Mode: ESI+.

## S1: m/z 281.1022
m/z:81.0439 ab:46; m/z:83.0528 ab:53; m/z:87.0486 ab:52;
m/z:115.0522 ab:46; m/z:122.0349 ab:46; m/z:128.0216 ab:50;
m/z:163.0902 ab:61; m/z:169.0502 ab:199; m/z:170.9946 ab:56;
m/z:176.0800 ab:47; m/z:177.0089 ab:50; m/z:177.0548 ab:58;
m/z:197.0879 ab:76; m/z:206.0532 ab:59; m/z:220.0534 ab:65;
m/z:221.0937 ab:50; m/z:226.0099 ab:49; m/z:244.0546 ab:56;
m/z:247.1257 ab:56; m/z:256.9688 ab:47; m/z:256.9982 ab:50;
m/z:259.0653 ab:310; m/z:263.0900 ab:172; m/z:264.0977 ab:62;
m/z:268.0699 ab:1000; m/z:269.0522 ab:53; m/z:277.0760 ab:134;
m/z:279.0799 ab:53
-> Ion formula C14H17O6+; adduct and structure open. A better scan would help confirm this. Much of the strong signal is not assigned to this ion. Elutes at 1.9 min.

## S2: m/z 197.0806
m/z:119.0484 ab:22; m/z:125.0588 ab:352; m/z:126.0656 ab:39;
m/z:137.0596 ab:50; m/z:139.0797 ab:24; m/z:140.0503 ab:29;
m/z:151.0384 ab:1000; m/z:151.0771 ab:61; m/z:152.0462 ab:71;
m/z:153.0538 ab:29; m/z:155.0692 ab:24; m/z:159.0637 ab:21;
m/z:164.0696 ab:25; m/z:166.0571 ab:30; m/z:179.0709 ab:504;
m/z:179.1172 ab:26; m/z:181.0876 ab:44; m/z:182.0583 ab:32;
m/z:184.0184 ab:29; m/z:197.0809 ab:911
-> [M+H]+ of C10H12O4; best candidate, uncertain: beta-Hydroxypropiovanillone, COc1cc(C(=O)CCO)ccc1O. Class: Organooxygen compounds. Estimated probability 0.56. Elutes at 1.9 min.
Peak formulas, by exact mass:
197.0809 C10H13O4+ (precursor)
179.0709 C10H11O3+ (loss of H2O)
151.0384 C8H7O3+ (loss of C2H6O)
137.0596 C8H9O2+ (loss of C2H4O2)
125.0588 C7H9O2+ (loss of C3H4O2)
Structure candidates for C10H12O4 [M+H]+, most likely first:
beta-Hydroxypropiovanillone, COc1cc(C(=O)CCO)ccc1O (0.56)
3-hydroxy-1-(3-hydroxy-4-methoxyphenyl)propan-1-one, COc1ccc(C(=O)CCO)cc1O (0.03)
none of these (0.41)

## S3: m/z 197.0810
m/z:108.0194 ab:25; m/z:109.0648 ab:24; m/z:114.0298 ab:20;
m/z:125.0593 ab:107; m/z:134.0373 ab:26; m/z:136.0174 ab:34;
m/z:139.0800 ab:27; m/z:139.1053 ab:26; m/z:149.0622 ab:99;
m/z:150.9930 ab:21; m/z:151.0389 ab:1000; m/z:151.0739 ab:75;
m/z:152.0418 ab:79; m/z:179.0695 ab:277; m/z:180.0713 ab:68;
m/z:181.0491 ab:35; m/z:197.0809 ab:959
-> C10H13O4+; most likely C10H12O4 as [M+H]+. No structure assigned. A better scan would help confirm this. Estimated probability 0.91. Elutes at 1.9 min.
Peak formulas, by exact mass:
197.0809 C10H13O4+ (precursor)
179.0695 C10H11O3+ (loss of H2O)
151.0389 C8H7O3+ (loss of C2H6O)
125.0593 C7H9O2+ (loss of C3H4O2)
Structure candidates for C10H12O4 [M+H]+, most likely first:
beta-Hydroxypropiovanillone, COc1cc(C(=O)CCO)ccc1O (0.31)
Ethyl vanillate, CCOC(=O)c1ccc(O)c(OC)c1 (0.07)
2,4'-dihydroxy-3'-methoxypropiophenone, COc1cc(C(=O)C(C)O)ccc1O (0.03)
none of these (0.59)

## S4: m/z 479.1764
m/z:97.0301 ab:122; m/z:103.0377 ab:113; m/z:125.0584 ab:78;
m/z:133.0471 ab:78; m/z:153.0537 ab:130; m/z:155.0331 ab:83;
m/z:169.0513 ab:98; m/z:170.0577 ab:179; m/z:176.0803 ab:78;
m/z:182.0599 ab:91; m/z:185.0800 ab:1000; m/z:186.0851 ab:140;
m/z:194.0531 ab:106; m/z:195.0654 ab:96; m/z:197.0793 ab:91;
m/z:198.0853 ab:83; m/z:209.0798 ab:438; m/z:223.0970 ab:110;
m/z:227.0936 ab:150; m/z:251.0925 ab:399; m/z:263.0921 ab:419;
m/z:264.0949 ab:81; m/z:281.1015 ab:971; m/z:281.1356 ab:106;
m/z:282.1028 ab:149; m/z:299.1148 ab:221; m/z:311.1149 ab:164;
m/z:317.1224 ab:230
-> Tentatively Kelampayoside A, COc1cc(OC2OC(COC3OCC(O)(CO)C3O)C(O)C(O)C2O)cc(OC)c1OC or a related isomer (C20H30O13, [M+H]+). Estimated probability 0.58. Elutes at 1.9 min.
Peak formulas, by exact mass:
317.1224 C14H21O8+
281.1015 C14H17O6+
263.0921 C14H15O5+
223.0970 C12H15O4+
209.0798 C11H13O4+
195.0654 C10H11O4+
185.0800 C9H13O4+
170.0577 C8H10O4+•
155.0331 C7H7O4+
153.0537 C8H9O3+

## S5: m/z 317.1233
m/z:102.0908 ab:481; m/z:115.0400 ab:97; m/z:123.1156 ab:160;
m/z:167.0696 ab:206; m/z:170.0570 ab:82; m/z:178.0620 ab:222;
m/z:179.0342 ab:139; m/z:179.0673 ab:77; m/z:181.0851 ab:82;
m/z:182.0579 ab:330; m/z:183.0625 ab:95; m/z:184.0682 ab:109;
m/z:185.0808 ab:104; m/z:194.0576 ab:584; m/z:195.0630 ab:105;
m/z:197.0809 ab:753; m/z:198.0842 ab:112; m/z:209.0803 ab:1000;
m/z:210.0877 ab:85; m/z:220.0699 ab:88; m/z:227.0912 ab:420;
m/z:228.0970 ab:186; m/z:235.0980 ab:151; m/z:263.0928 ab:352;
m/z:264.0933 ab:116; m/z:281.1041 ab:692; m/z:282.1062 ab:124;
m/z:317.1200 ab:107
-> Ion formula C14H21O8+; adduct and structure open. A better scan would help confirm this. Estimated probability 0.96. Elutes at 2.0 min.
Peak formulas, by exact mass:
317.1200 C14H21O8+ (precursor)
227.0912 C11H15O5+ (loss of C3H6O3)
209.0803 C11H13O4+
197.0809 C10H13O4+
194.0576 C10H10O4+•
185.0808 C9H13O4+
182.0579 C9H10O4+•
181.0851 C10H13O3+
178.0620 C10H10O3+•
167.0696 C9H11O3+

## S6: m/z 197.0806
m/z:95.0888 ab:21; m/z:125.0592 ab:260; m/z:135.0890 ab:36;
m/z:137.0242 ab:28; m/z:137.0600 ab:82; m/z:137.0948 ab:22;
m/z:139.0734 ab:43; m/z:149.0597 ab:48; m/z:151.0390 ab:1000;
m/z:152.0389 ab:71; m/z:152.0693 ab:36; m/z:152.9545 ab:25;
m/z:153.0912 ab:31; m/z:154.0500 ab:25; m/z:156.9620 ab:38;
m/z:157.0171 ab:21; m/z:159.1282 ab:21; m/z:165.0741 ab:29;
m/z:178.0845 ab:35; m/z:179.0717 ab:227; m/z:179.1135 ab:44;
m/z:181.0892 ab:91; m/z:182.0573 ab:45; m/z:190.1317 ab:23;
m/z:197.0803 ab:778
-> C10H13O4+; most likely C10H12O4 as [M+H]+. No structure assigned. A better scan would help confirm this. Estimated probability 0.89. Elutes at 1.9 min.
Peak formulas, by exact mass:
197.0803 C10H13O4+ (precursor)
151.0390 C8H7O3+ (loss of C2H6O)
149.0597 C9H9O2+ (loss of CH4O2)
137.0600 C8H9O2+ (loss of C2H4O2)
125.0592 C7H9O2+ (loss of C3H4O2)
Structure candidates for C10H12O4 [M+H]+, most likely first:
beta-Hydroxypropiovanillone, COc1cc(C(=O)CCO)ccc1O (0.28)
Ethyl vanillate, CCOC(=O)c1ccc(O)c(OC)c1 (0.04)
2,4'-dihydroxy-3'-methoxypropiophenone, COc1cc(C(=O)C(C)O)ccc1O (0.03)
none of these (0.65)

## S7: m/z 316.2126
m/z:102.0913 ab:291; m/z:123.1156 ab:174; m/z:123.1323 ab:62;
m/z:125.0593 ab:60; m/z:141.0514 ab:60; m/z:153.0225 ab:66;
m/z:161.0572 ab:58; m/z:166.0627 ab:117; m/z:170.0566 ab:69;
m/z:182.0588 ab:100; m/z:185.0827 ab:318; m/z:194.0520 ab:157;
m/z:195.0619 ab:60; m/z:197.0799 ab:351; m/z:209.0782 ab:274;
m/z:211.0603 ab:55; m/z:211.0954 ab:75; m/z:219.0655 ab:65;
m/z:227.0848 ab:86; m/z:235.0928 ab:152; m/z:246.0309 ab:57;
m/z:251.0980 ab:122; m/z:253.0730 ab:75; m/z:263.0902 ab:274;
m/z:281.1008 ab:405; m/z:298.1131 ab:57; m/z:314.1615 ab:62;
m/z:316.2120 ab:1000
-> Ion formula probably C16H30NO5+. A better scan would help confirm this. Much of the strong signal is not assigned to this ion. Elutes at 1.9 min.

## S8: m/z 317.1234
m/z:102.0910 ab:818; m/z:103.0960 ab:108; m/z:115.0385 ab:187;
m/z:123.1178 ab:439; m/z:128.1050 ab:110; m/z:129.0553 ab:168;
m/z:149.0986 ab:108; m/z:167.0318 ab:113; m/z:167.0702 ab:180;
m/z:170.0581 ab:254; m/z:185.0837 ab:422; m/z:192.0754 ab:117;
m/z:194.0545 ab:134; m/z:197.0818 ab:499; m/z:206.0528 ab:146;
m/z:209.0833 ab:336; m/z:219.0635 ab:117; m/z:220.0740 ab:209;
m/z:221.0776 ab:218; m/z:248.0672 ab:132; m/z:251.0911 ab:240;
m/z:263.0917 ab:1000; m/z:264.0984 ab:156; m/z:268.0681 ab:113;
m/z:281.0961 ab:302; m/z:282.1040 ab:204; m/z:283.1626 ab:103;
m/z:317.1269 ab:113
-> Ion formula probably C14H21O8+. Elutes at 1.9 min.
